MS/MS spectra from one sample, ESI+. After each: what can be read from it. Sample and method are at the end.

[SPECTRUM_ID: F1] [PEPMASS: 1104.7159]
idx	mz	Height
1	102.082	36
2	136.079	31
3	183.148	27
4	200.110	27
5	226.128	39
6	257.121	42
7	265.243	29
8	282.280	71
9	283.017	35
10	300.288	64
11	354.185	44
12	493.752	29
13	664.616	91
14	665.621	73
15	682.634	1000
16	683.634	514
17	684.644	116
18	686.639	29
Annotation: [M+H]+ of C54H106NO19P; a weak lead is MIPC-D (C24), CCCCCCCCCCCCCCCCCCCCCC(O)C(O)C(=O)NC(COP(=O)(O)OC1C(O)C(O)C(O)C(O)C1OC1OC(CO)C(O)C(O)C1O)C(O)C(O)CCCCCCCCCCCCCC or something close to it. (p = 0.51). RT = 6.2 min.
Peak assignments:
- 684.644 C42H87NO3P+
- 682.634 C42H84NO5+
- 282.280 C18H36NO+
Chance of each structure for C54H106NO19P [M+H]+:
- MIPC-D (C24), CCCCCCCCCCCCCCCCCCCCCC(O)C(O)C(=O)NC(COP(=O)(O)OC1C(O)C(O)C(O)C(O)C1OC1OC(CO)C(O)C(O)C1O)C(O)C(O)CCCCCCCCCCCCCC (0.16)
- none of these (0.84)

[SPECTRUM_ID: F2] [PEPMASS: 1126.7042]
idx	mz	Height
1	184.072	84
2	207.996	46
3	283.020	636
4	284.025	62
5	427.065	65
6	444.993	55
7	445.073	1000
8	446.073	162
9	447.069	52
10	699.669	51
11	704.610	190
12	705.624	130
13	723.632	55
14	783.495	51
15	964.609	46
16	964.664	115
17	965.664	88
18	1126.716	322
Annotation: Tentative composition C54H106NNaO19P+. RT = 7.3 min

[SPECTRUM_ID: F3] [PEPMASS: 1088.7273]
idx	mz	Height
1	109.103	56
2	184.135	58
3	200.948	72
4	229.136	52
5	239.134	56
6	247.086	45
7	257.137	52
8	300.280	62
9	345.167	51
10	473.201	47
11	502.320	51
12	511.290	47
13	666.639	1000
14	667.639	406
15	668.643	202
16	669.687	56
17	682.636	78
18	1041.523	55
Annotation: Tentative composition C54H107NO18P+. (p = 0.73). RT = 7.0 min.
Peak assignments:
- 682.636 C42H84NO5+
- 666.639 C42H84NO4+
- 511.290 C27H43O9+
- 502.320 C29H44NO6+
- 184.135 C10H18NO2+
Chance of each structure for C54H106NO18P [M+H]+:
- MIPC t18:0/24:0, CCCCCCCCCCCCCCCCCCCCCCC(O)C(=O)NC(COP(=O)(O)OC1C(O)C(O)C(O)C(O)C1OC1OC(CO)C(O)C(O)C1O)C(O)C(O)CCCCCCCCCCCCCC (0.15)
- none of these (0.85)

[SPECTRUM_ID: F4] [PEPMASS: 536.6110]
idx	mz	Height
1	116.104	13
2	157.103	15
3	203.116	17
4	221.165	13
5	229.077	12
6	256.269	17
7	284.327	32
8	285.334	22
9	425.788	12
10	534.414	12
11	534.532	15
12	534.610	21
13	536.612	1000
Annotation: Composition C37H78N+; not identified further. A better scan would help confirm this. RT = 7.3 min

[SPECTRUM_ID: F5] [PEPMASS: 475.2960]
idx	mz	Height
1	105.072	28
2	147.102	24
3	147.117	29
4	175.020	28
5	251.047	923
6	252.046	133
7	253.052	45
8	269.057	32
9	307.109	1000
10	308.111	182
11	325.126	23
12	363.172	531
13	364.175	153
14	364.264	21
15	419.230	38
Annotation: Likely formula C28H43O4P ([M+H]+, ion C28H44O4P+). (p = 0.89). RT = 7.0 min.
Peak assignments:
- 363.172 C20H28O4P+
- 307.109 C16H20O4P+
- 251.047 C12H12O4P+
Chance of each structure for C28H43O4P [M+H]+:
- bis(2,4-ditert-butylphenyl) hydrogen phosphate, CC(C)(C)c1ccc(OP(=O)(O)Oc2ccc(C(C)(C)C)cc2C(C)(C)C)c(C(C)(C)C)c1 (0.30)
- bis(2,6-ditert-butylphenyl) hydrogen phosphate, CC(C)(C)c1cccc(C(C)(C)C)c1OP(=O)(O)Oc1c(C(C)(C)C)cccc1C(C)(C)C (0.07)
- CC(C)(C)CC(C)(C)c1ccc(OP(=O)(O)Oc2ccc(C(C)(C)CC(C)(C)C)cc2)cc1 (0.04)
- bis(3,5-ditert-butylphenyl) hydrogen phosphate, CC(C)(C)c1cc(OP(=O)(O)Oc2cc(C(C)(C)C)cc(C(C)(C)C)c2)cc(C(C)(C)C)c1 (0.03)
- none of these (0.56)

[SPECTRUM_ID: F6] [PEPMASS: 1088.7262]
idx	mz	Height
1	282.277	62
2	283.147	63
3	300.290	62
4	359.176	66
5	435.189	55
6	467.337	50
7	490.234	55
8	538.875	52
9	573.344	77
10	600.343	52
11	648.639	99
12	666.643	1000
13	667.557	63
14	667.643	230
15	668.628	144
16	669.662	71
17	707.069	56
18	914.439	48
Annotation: Tentative composition C54H107NO18P+. (p = 0.53). RT = 6.8 min.
Peak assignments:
- 667.557 C40H75O7+
- 666.643 C42H84NO4+
- 467.337 C27H47O6+
- 359.176 C21H28O3P+
- 300.290 C18H38NO2+
Chance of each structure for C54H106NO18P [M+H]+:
- MIPC t18:0/24:0, CCCCCCCCCCCCCCCCCCCCCCC(O)C(=O)NC(COP(=O)(O)OC1C(O)C(O)C(O)C(O)C1OC1OC(CO)C(O)C(O)C1O)C(O)C(O)CCCCCCCCCCCCCC (0.46)
- none of these (0.54)

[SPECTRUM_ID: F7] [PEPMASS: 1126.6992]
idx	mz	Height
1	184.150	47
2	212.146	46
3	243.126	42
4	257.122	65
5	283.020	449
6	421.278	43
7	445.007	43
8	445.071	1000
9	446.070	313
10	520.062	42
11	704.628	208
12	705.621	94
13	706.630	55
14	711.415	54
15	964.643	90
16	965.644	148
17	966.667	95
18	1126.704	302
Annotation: Tentative composition C54H106NNaO19P+. (p = 0.81). RT = 6.7 min.
Chance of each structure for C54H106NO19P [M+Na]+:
- MIPC-D (C24), CCCCCCCCCCCCCCCCCCCCCC(O)C(O)C(=O)NC(COP(=O)(O)OC1C(O)C(O)C(O)C(O)C1OC1OC(CO)C(O)C(O)C1O)C(O)C(O)CCCCCCCCCCCCCC (0.11)
- none of these (0.89)

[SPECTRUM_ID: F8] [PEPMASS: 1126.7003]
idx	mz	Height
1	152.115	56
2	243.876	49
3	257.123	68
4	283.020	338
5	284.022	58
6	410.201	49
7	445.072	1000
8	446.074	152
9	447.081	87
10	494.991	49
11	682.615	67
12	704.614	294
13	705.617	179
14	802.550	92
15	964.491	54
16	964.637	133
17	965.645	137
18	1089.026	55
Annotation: Tentative composition C54H106NNaO19P+. RT = 6.7 min

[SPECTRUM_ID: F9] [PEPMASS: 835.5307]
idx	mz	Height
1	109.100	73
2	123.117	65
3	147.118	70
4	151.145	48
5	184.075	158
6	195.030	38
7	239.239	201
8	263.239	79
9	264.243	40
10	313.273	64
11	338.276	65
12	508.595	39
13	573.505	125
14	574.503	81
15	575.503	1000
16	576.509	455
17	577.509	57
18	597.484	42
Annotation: Likely formula C43H79O13P ([M+H]+, ion C43H80O13P+). (p = 0.75). RT = 7.3 min.
Peak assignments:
- 597.484 C32H70O7P+
- 576.509 C37H68O4+•
- 575.503 C37H67O4+
- 313.273 C19H37O3+
- 263.239 C18H31O+
- 239.239 C16H31O+
- 184.075 C9H12O4+•
- 147.118 C11H15+
- 123.117 C9H15+

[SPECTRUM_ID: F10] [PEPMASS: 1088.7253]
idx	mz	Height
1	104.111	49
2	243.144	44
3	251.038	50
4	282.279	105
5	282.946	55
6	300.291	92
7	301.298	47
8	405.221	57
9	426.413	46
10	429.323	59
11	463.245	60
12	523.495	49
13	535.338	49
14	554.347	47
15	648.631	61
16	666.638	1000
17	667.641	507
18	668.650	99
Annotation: Tentative composition C54H107NO18P+. (p = 0.73). RT = 7.0 min.
Peak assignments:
- 648.631 C42H82NO3+
- 429.323 C24H45O6+
- 426.413 C30H52N+
- 300.291 C18H38NO2+
- 282.279 C18H36NO+
Chance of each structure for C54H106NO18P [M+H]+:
- MIPC t18:0/24:0, CCCCCCCCCCCCCCCCCCCCCCC(O)C(=O)NC(COP(=O)(O)OC1C(O)C(O)C(O)C(O)C1OC1OC(CO)C(O)C(O)C1O)C(O)C(O)CCCCCCCCCCCCCC (0.15)
- none of these (0.85)

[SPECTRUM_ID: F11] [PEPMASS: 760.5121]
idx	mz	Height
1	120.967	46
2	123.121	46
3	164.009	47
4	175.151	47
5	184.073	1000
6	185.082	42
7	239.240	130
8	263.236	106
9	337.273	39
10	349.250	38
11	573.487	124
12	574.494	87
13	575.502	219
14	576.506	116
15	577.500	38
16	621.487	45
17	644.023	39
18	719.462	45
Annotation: Likely formula C40H74NO10P ([M+H]+, ion C40H75NO10P+). (p = 0.98). RT = 6.7 min.
Peak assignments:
- 621.487 C34H70O7P+
- 575.502 C37H67O4+
- 573.487 C37H65O4+
- 185.082 C9H13O4+
- 184.073 C5H15NO4P+

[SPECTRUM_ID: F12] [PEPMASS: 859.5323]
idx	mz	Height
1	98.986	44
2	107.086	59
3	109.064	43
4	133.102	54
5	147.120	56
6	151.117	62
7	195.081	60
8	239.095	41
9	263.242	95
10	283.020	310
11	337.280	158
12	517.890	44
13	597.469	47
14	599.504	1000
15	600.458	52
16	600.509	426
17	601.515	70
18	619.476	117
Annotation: Likely formula C45H79O13P ([M+H]+, ion C45H80O13P+). (p = 0.90). RT = 6.5 min.
Peak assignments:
- 619.476 C34H67O9+
- 599.504 C39H67O4+
- 195.081 C14H11O+
- 133.102 C10H13+
- 109.064 C7H9O+
- 107.086 C8H11+
- 98.986 H4O4P+

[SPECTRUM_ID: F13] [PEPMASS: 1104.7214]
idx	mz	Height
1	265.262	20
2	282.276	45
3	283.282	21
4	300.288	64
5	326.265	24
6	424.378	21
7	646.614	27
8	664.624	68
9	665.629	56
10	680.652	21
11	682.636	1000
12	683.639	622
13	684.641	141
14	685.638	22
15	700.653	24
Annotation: [M+H]+ of C54H106NO19P; a weak lead is MIPC-D (C24), CCCCCCCCCCCCCCCCCCCCCC(O)C(O)C(=O)NC(COP(=O)(O)OC1C(O)C(O)C(O)C(O)C1OC1OC(CO)C(O)C(O)C1O)C(O)C(O)CCCCCCCCCCCCCC or something close to it. (p = 0.52). RT = 6.8 min.
Peak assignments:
- 682.636 C42H84NO5+
- 664.624 C42H82NO4+
Chance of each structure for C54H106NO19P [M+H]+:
- MIPC-D (C24), CCCCCCCCCCCCCCCCCCCCCC(O)C(O)C(=O)NC(COP(=O)(O)OC1C(O)C(O)C(O)C(O)C1OC1OC(CO)C(O)C(O)C1O)C(O)C(O)CCCCCCCCCCCCCC (0.17)
- none of these (0.83)

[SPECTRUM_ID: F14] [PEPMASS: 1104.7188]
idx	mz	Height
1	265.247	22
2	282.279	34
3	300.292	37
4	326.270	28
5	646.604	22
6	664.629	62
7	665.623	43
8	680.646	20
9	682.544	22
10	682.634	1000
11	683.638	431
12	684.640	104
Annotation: [M+H]+ of C54H106NO19P; a weak lead is MIPC-D (C24), CCCCCCCCCCCCCCCCCCCCCC(O)C(O)C(=O)NC(COP(=O)(O)OC1C(O)C(O)C(O)C(O)C1OC1OC(CO)C(O)C(O)C1O)C(O)C(O)CCCCCCCCCCCCCC or something close to it. (p = 0.52). RT = 6.8 min.
Peak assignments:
- 682.634 C42H84NO5+
- 664.629 C42H82NO4+
Chance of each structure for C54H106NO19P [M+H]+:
- MIPC-D (C24), CCCCCCCCCCCCCCCCCCCCCC(O)C(O)C(=O)NC(COP(=O)(O)OC1C(O)C(O)C(O)C(O)C1OC1OC(CO)C(O)C(O)C1O)C(O)C(O)CCCCCCCCCCCCCC (0.17)
- none of these (0.83)

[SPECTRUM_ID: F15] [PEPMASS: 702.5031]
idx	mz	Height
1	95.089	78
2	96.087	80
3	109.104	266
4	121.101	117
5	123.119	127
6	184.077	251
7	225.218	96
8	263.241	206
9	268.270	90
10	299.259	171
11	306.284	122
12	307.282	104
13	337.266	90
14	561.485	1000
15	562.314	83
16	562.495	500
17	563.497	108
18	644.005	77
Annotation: Tentative composition C38H73NO8P+. (p = 0.87). RT = 6.6 min.
Peak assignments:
- 562.495 C32H69NO4P+
- 299.259 C18H35O3+
- 184.077 C12H10NO+
- 121.101 C9H13+

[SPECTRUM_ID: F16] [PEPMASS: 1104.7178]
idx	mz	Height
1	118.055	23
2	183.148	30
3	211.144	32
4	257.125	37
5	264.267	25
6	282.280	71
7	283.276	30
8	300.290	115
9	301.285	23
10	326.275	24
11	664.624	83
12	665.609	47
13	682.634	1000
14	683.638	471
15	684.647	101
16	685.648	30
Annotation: [M+H]+ of C54H106NO19P; a weak lead is MIPC-D (C24), CCCCCCCCCCCCCCCCCCCCCC(O)C(O)C(=O)NC(COP(=O)(O)OC1C(O)C(O)C(O)C(O)C1OC1OC(CO)C(O)C(O)C1O)C(O)C(O)CCCCCCCCCCCCCC or something close to it. (p = 0.52). RT = 6.3 min.
Peak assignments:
- 684.647 C42H87NO3P+
- 682.634 C42H84NO5+
- 665.609 C42H81O5+
- 664.624 C42H82NO4+
- 300.290 C18H38NO2+
- 282.280 C18H36NO+
Chance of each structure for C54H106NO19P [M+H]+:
- MIPC-D (C24), CCCCCCCCCCCCCCCCCCCCCC(O)C(O)C(=O)NC(COP(=O)(O)OC1C(O)C(O)C(O)C(O)C1OC1OC(CO)C(O)C(O)C1O)C(O)C(O)CCCCCCCCCCCCCC (0.16)
- none of these (0.84)

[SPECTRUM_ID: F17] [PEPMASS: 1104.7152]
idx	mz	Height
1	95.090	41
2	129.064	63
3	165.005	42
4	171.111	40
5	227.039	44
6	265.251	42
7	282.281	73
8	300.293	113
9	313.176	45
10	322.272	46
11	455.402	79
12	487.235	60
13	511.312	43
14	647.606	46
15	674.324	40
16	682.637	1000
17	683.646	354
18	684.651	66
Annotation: Tentative composition C54H107NO19P+. (p = 0.58). RT = 5.9 min.
Peak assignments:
- 683.646 C43H88O3P+
- 682.637 C42H84NO5+
- 282.281 C18H36NO+
Chance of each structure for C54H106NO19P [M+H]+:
- MIPC-D (C24), CCCCCCCCCCCCCCCCCCCCCC(O)C(O)C(=O)NC(COP(=O)(O)OC1C(O)C(O)C(O)C(O)C1OC1OC(CO)C(O)C(O)C1O)C(O)C(O)CCCCCCCCCCCCCC (0.29)
- none of these (0.71)

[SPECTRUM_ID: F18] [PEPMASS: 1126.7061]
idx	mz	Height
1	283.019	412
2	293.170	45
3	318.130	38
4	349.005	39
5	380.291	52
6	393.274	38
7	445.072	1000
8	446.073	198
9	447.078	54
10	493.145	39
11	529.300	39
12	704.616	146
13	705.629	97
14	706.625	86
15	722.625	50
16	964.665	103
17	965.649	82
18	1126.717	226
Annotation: Tentative composition C54H106NNaO19P+. A better scan would help confirm this. RT = 6.7 min

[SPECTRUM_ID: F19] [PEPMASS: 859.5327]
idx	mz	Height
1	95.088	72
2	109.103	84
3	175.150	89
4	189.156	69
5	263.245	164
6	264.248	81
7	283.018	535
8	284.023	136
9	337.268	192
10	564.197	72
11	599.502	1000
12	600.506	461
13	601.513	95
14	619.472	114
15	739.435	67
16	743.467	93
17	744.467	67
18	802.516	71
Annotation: Tentatively the lipid PI 36:4 (C45H79O13P, [M+H]+). (p = 0.58). RT = 7.1 min.
Peak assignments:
- 743.467 C43H68O8P+
- 619.472 C34H68O7P+
- 599.502 C39H67O4+
- 283.018 C15H8O4P+
- 109.103 C8H13+

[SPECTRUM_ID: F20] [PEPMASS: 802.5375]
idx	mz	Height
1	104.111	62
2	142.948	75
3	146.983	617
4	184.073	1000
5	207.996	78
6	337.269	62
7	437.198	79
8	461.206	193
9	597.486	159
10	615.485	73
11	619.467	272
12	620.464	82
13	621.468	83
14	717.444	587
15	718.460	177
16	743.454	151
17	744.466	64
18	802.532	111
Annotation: Tentative composition C46H77NO8P+. (p = 0.75). RT = 7.2 min.
Peak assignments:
- 802.532 precursor
- 744.466 C42H67NO8P+
- 718.460 C44H65NO5P+
- 717.444 C40H64NO8P+•
- 184.073 C5H15NO4P+

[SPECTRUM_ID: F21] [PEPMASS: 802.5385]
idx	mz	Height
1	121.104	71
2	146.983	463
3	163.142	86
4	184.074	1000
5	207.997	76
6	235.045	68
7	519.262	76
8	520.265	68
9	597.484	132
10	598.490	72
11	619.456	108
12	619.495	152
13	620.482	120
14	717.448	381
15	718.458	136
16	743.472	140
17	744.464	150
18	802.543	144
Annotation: Likely formula C46H76NO8P ([M+H]+, ion C46H77NO8P+). Likely class: Glycerophospholipids. (p = 0.79). RT = 7.0 min.
Peak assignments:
- 802.543 precursor
- 744.464 C42H67NO8P+
- 743.472 C43H68O8P+
- 717.448 C41H66O8P+
- 184.074 C5H15NO4P+

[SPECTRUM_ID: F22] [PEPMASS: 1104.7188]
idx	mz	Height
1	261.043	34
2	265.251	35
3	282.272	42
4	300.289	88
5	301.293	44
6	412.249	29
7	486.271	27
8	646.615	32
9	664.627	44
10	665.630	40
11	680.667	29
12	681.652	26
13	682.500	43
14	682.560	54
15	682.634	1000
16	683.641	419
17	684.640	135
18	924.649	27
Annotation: [M+H]+ of C54H106NO19P; a weak lead is MIPC-D (C24), CCCCCCCCCCCCCCCCCCCCCC(O)C(O)C(=O)NC(COP(=O)(O)OC1C(O)C(O)C(O)C(O)C1OC1OC(CO)C(O)C(O)C1O)C(O)C(O)CCCCCCCCCCCCCC or something close to it. (p = 0.52). RT = 6.2 min.
Peak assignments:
- 682.634 C42H84NO5+
- 682.500 C35H73NO9P+
- 664.627 C42H82NO4+
- 300.289 C18H38NO2+
Chance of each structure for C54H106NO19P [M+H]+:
- MIPC-D (C24), CCCCCCCCCCCCCCCCCCCCCC(O)C(O)C(=O)NC(COP(=O)(O)OC1C(O)C(O)C(O)C(O)C1OC1OC(CO)C(O)C(O)C1O)C(O)C(O)CCCCCCCCCCCCCC (0.16)
- none of these (0.84)

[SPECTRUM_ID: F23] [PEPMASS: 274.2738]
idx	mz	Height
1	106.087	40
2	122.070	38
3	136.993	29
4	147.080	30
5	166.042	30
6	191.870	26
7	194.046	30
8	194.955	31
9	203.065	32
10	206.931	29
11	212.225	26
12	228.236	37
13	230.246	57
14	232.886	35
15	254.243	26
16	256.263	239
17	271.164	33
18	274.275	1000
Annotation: Likely formula C16H35NO2 ([M+H]+, ion C16H36NO2+). RT = 5.0 min

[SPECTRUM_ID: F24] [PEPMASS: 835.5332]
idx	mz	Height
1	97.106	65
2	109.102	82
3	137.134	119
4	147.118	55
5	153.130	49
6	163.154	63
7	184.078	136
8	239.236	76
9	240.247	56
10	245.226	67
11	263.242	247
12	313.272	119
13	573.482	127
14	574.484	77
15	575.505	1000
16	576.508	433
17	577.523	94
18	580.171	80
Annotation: Likely formula C43H79O13P ([M+H]+, ion C43H80O13P+). (p = 0.75). RT = 7.2 min.
Peak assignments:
- 577.523 C37H69O4+
- 575.505 C37H67O4+
- 245.226 C18H29+
- 147.118 C11H15+
- 109.102 C8H13+

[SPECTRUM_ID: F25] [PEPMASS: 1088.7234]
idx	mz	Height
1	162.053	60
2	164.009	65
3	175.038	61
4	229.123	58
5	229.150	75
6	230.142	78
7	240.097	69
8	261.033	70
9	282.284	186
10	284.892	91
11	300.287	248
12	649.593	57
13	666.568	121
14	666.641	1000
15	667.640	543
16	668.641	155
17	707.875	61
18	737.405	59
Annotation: Tentative composition C54H107NO18P+. Likely class: Sphingolipids. (p = 0.73). RT = 7.0 min.
Peak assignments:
- 666.641 C42H84NO4+
- 666.568 C40H76NO6+
- 649.593 C38H82O5P+
- 261.033 C13H10O4P+
- 229.123 C15H17O2+
- 175.038 C3H12O6P+
Chance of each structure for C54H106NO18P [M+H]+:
- MIPC t18:0/24:0, CCCCCCCCCCCCCCCCCCCCCCC(O)C(=O)NC(COP(=O)(O)OC1C(O)C(O)C(O)C(O)C1OC1OC(CO)C(O)C(O)C1O)C(O)C(O)CCCCCCCCCCCCCC (0.15)
- none of these (0.85)

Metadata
Instrument: maXis
Study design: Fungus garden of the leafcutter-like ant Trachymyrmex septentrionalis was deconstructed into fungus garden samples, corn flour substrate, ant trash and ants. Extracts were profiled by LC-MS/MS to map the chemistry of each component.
Run type: blank
Method: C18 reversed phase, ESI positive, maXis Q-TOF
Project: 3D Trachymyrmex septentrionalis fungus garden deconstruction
